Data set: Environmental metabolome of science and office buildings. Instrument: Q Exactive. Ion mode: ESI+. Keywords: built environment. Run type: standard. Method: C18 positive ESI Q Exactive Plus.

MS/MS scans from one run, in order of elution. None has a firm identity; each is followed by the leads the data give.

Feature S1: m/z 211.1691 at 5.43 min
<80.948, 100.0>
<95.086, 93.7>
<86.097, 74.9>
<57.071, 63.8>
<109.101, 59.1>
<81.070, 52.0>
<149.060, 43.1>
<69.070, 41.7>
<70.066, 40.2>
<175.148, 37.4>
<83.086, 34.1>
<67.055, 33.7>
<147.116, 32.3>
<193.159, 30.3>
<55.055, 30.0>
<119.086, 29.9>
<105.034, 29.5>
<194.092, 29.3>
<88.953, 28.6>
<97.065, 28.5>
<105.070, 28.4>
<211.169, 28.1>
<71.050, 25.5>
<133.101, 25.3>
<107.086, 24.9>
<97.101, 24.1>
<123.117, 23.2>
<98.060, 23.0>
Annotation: Mass differences fit H2O to 193.159, 2 H2O to 175.148. By mass alone: 123.117 C9H15+, 109.101 C8H13+, 107.086 C8H11+, 97.101 C7H13+, 97.065 C6H9O+, 95.086 C7H11+, 83.086 C6H11+, 81.070 C6H9+, 71.050 C4H7O+, 69.070 C5H9+, 57.071 C4H9+, 55.055 C4H7+. No formula scored well. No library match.

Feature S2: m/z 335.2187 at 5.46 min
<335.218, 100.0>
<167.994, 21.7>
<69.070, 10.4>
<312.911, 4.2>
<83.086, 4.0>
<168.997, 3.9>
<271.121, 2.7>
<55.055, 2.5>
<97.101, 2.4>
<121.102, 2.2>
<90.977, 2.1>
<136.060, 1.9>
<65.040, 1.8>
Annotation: Tentative composition C18H32NaO4+. A better scan would help confirm this.

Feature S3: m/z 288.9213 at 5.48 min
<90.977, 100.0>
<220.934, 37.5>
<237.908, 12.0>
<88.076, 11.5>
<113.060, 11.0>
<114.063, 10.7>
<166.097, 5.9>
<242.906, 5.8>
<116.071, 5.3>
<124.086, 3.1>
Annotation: Likely inorganic or metal-containing ion.

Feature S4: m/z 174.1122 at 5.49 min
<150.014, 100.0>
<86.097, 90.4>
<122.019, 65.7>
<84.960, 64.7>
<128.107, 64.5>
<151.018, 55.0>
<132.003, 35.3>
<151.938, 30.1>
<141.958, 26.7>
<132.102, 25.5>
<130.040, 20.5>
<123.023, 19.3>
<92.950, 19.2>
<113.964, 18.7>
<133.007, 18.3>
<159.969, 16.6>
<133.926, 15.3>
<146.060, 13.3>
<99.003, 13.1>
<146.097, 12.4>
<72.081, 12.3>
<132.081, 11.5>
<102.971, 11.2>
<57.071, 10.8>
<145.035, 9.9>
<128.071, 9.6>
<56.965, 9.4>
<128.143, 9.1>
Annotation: Ion C8H16NO3+, likely [M+H]+ of C8H15NO3; structure open. Some main peaks are unassigned, so the spectrum may be mixed.

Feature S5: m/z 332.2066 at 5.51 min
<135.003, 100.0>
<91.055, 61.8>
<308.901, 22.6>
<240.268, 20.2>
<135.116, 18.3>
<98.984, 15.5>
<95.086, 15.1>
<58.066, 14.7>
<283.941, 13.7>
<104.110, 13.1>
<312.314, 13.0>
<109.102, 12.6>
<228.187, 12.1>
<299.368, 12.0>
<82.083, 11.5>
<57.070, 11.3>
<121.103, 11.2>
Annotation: By mass alone: 135.116 C10H15+, 109.102 C8H13+, 95.086 C7H11+, 91.055 C7H7+, 58.066 C3H8N+, 57.070 C4H9+. Possible markers: 91.055 (benzyl or tropylium). No formula scored well. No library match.

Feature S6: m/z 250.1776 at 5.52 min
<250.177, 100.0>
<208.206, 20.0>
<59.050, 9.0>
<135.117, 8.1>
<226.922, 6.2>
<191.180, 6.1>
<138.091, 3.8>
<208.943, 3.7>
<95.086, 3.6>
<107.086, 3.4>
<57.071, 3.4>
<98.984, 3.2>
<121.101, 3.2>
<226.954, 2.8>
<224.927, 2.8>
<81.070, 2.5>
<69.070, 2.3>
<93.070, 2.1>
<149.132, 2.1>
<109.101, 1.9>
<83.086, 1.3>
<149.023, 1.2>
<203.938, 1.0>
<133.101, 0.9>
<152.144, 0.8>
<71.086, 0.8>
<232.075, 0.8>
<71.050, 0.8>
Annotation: Composition C13H25NNaO2+; not identified further. Another ion of the same compound would help confirm this.

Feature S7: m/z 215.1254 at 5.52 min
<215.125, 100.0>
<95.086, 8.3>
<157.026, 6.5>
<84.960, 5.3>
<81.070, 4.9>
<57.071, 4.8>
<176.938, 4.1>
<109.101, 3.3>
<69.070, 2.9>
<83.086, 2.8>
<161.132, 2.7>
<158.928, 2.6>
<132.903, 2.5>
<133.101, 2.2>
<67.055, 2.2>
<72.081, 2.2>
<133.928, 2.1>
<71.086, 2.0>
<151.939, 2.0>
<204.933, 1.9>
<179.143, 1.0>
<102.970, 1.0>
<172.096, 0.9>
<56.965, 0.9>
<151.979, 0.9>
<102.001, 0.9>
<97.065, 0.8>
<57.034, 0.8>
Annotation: Ion C9H20NaO4+, likely [M+Na]+ of C9H20O4; structure open.

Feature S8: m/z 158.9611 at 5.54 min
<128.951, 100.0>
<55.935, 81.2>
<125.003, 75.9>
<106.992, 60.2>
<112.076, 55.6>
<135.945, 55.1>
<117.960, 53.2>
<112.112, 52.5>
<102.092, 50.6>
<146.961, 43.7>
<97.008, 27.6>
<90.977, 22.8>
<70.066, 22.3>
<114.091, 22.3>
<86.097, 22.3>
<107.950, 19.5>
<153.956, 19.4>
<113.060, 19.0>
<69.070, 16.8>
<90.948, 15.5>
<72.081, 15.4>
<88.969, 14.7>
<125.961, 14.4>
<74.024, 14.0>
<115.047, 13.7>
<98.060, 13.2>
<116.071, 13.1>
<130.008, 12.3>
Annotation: Probably not a sample metabolite as such: iron adduct ion, FeC3H5NO3+.

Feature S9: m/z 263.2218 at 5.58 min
<89.060, 100.0>
<151.096, 50.8> <C6H15O4+>
<71.086, 33.5> <C5H11+>
<57.071, 27.6> <C4H9+>
<70.041, 15.9>
<81.070, 11.0> <C6H9+>
<132.987, 10.9>
<133.086, 10.2>
<245.226, 5.4>
<107.085, 4.6> <C8H11+>
<111.080, 4.5> <C7H11O+>
<84.960, 3.9>
<121.101, 3.8>
<95.086, 3.4>
<109.101, 3.0>
<91.055, 3.0>
Annotation: Tentatively 2-[2-(2-octoxyethoxy)ethoxy]ethanol, CCCCCCCCOCCOCCOCCO (C14H30O4, [M+H]+).
Structure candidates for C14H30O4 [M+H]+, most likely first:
  69% 2-[2-(2-octoxyethoxy)ethoxy]ethanol, CCCCCCCCOCCOCCOCCO
  4% 2-[2-[2-(2-ethylhexoxy)ethoxy]ethoxy]ethanol, CCCCC(CC)COCCOCCOCCO
  27% something else

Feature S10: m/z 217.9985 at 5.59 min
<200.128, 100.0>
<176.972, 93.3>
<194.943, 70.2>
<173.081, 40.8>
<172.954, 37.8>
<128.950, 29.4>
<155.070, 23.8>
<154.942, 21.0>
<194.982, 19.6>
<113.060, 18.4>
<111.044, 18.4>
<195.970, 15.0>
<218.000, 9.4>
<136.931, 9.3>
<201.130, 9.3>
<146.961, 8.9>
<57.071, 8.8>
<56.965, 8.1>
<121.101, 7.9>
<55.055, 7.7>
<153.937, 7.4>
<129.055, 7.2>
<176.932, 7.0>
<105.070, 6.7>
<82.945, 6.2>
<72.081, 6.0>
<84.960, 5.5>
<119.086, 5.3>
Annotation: No formula scored well. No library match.

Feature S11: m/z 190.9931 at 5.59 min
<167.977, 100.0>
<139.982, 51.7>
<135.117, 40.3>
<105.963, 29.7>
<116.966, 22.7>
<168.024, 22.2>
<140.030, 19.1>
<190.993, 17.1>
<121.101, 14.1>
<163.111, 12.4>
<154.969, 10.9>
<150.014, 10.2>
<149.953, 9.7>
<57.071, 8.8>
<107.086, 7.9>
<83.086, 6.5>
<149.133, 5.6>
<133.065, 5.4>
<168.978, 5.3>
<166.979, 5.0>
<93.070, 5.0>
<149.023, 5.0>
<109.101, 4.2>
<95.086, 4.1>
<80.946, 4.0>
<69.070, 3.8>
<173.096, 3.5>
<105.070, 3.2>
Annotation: Likely inorganic or metal-containing ion. A better scan would help confirm this.

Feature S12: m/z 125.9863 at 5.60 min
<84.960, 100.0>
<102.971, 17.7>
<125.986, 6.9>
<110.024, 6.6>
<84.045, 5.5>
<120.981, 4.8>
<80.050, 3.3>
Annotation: Probably not a sample metabolite as such: calcium adduct ion, CaC3H4NO2+.

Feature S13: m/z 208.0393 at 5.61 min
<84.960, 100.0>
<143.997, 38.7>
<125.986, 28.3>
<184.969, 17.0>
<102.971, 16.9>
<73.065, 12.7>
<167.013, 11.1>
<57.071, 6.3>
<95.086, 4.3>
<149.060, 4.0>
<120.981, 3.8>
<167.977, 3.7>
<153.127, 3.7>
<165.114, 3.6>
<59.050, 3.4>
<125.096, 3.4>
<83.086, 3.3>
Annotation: Probably not a sample metabolite as such: calcium adduct ion, CaC7H10N3O2+.

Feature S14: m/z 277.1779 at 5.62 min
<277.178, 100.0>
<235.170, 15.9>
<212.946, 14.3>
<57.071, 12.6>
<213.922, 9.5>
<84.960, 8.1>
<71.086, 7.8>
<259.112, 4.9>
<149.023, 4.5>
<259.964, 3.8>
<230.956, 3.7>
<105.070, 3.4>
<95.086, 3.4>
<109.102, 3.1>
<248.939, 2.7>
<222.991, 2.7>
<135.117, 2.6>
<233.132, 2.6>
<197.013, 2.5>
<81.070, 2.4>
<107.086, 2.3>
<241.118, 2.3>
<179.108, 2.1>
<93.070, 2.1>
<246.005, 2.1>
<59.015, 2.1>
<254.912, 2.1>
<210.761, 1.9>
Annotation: Tentative composition C15H26NaO3+.

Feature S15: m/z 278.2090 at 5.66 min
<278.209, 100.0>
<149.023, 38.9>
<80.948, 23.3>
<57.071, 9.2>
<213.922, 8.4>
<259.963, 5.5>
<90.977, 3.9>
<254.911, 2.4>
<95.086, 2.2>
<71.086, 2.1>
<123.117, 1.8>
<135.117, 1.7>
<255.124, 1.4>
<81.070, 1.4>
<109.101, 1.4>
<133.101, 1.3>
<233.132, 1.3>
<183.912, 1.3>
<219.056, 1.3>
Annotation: By mass alone: 95.086 C7H11+, 71.086 C5H11+. No formula scored well. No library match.

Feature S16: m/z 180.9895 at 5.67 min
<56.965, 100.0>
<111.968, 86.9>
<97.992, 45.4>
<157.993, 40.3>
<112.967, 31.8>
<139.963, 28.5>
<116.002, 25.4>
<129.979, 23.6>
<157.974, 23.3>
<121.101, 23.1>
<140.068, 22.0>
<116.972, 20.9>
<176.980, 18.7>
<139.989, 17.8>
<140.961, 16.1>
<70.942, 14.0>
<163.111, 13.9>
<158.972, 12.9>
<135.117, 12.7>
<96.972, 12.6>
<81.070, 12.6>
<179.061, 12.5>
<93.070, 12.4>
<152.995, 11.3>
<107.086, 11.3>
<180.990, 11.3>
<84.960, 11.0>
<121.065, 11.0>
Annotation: Probably not a sample metabolite as such: calcium adduct ion, CaC3H6N2O3Na+.

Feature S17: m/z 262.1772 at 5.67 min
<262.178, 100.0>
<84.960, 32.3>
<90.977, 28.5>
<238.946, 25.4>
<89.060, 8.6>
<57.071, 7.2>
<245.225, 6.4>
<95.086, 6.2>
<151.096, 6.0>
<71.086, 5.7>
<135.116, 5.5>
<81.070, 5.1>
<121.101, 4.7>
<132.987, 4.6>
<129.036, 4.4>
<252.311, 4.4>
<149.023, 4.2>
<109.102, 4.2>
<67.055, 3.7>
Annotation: By mass alone: 121.101 C9H13+, 109.102 C8H13+, 95.086 C7H11+, 89.060 C4H9O2+, 81.070 C6H9+, 71.086 C5H11+, 67.055 C5H7+, 57.071 C4H9+. Possible markers: 89.060 (polyethylene glycol unit). No formula scored well. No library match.

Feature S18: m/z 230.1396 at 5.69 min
<230.140, 100.0> <C12H16N5+ (precursor)>
<58.066, 10.4> <C3H8N+>
<124.087, 5.4> <C6H10N3+>
<62.061, 3.0>
<57.071, 2.9> <C4H9+>
<148.087, 2.5> <C8H10N3+>
<202.216, 2.4>
<82.066, 2.0> <C5H8N+>
<212.237, 1.8>
<189.113, 1.6>
<149.082, 1.5> <C7H9N4+>
<71.086, 1.3> <C5H11+>
<95.086, 1.3> <C7H11+>
<83.086, 1.2> <C6H11+>
<81.070, 1.1> <C6H9+>
<96.089, 0.6>
<67.055, 0.6> <C5H7+>
<212.200, 0.6>
<109.101, 0.5> <C8H13+>
Annotation: Tentative composition C12H16N5+.

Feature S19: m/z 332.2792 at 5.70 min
<135.117, 100.0> <C10H15+>
<191.179, 49.9>
<95.086, 40.4> <C7H11+>
<109.101, 31.3> <C8H13+>
<153.127, 30.8> <C10H17O+>
<121.101, 23.8> <C9H13+>
<107.086, 23.3> <C8H11+>
<83.086, 19.5> <C6H11+>
<149.132, 13.4> <C11H17+>
<97.065, 11.1> <C6H9O+>
<93.070, 9.7> <C7H9+>
<69.071, 9.4> <C5H9+>
<57.071, 8.5> <C4H9+>
<59.050, 7.5> <C3H7O+>
<209.189, 6.7>
<91.055, 6.6> <C7H7+>
<125.096, 6.5> <C8H13O+>
<119.085, 6.3> <C9H11+>
<136.120, 5.6>
<135.003, 4.8>
<70.060, 4.8>
<107.070, 4.5> <C4H11O3+>
<81.070, 3.9>
<151.148, 3.8>
<55.055, 3.5>
<111.080, 3.4>
<97.101, 3.3>
<123.117, 3.1>
Annotation: Ion C18H38NO4+, likely [M+NH4]+ of C18H34O4; structure open.
Structure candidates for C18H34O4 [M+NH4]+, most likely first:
  15% CC(C)CC(C)(C#CC(C)(CC(C)C)OCCO)OCCO
  85% something else
